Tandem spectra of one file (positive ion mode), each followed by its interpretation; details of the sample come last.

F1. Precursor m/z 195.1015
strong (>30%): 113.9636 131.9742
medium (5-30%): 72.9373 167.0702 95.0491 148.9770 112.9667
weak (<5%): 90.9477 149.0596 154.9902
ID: Ion formula probably C11H15O3+. Some main peaks are unassigned, so the spectrum may be mixed. RT 2.5 min.

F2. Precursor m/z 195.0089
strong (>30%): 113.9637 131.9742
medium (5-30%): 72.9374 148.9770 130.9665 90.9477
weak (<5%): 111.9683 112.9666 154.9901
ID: Likely inorganic or metal-containing ion. (p = 0.80). RT 2.6 min.

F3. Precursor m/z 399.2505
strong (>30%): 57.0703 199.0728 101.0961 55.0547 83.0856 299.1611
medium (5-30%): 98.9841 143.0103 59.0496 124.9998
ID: [M+H]+ of C18H39O7P; best candidate, uncertain: Tri(butoxyethyl)phosphate, CCCCOCCOP(=O)(OCCOCCCC)OCCOCCCC. (p = 0.51). RT 2.5 min.
Candidates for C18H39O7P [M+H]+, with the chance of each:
Tri(butoxyethyl)phosphate, CCCCOCCOP(=O)(OCCOCCCC)OCCOCCCC: 0.51
other: 0.49
Assigned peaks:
299.1611 = C12H28O6P+
199.0728 = C6H16O5P+
143.0103 = C2H8O5P+
124.9998 = C2H6O4P+
101.0961 = C6H13O+
98.9841 = H4O4P+
83.0856 = C6H11+
59.0496 = C3H7O+
57.0703 = C4H9+
55.0547 = C4H7+

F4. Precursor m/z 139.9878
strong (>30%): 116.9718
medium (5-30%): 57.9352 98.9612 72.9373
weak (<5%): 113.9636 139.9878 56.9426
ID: Likely inorganic or metal-containing ion. This scan alone may not settle the call. (p = 0.78). RT 2.5 min.

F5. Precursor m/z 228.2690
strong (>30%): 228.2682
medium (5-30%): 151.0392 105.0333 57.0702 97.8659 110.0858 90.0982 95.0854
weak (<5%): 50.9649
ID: Composition C15H34N+; not identified further. This scan alone may not settle the call. RT 2.5 min.

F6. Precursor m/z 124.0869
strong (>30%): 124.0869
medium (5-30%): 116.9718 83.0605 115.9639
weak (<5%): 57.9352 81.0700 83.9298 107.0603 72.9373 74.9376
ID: Likely inorganic or metal-containing ion. (p = 0.80). RT 2.5 min.

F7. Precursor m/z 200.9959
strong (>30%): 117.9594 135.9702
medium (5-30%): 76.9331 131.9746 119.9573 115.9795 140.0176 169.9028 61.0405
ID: Likely inorganic or metal-containing ion. (p = 0.80). RT 2.6 min.

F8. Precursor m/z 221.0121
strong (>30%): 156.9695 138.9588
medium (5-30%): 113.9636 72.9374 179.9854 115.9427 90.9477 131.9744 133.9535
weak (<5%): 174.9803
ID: Likely inorganic or metal-containing ion. (p = 0.80). RT 2.6 min.

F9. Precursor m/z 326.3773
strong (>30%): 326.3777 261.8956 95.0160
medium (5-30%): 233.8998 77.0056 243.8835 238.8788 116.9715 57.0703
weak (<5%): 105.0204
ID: Ion formula probably C22H48N+. This scan alone may not settle the call. Some main peaks are unassigned, so the spectrum may be mixed. RT 2.5 min.

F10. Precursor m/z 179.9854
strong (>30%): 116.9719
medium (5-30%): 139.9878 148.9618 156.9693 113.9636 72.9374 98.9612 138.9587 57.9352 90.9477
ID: Likely iron adduct ion: FeC5H6N3O+. (p = 0.97). RT 2.5 min.

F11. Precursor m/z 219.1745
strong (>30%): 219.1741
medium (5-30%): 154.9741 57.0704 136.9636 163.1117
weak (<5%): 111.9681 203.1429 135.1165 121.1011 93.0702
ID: Likely formula C15H22O ([M+H]+, ion C15H23O+). RT 2.6 min.

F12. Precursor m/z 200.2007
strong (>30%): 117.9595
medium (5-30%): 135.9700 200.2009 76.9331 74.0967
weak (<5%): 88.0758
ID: Likely formula C12H25NO ([M+H]+, ion C12H26NO+). Some main peaks are unassigned, so the spectrum may be mixed. RT 2.5 min.

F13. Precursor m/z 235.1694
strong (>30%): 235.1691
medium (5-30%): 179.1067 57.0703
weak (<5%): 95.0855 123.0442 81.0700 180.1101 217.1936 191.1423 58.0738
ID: Tentatively 3,5-Ditert-butyl-4-hydroxybenzaldehyde, CC(C)(C)c1cc(C=O)cc(C(C)(C)C)c1O or a related isomer (C15H22O2, [M+H]+). (p = 0.58). RT 2.5 min.
Candidates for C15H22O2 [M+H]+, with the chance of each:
3,5-Ditert-butyl-4-hydroxybenzaldehyde, CC(C)(C)c1cc(C=O)cc(C(C)(C)C)c1O: 0.44
3,5-Di-tert-butylsalicylaldehyde, CC(C)(C)c1cc(C=O)c(O)c(C(C)(C)C)c1: 0.06
other: 0.50
Assigned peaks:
235.1691 = C15H23O2+ precursor
179.1067 = C11H15O2+ loss of C4H8
123.0442 = C7H7O2+
95.0855 = C7H11+
81.0700 = C6H9+
57.0703 = C4H9+

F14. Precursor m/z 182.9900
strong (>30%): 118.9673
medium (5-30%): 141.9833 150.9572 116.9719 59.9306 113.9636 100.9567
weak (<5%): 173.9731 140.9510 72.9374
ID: Likely inorganic or metal-containing ion. (p = 0.80). RT 2.5 min.

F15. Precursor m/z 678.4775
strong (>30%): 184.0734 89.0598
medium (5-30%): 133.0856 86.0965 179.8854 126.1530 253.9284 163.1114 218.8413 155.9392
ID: Not annotated. RT 2.6 min.

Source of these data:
Mass spectrometer: Q Exactive
Run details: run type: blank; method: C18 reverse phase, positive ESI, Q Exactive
Data set: ABX 3D Mouse Plates 17-21
Keywords: Antibiotics, mouse models
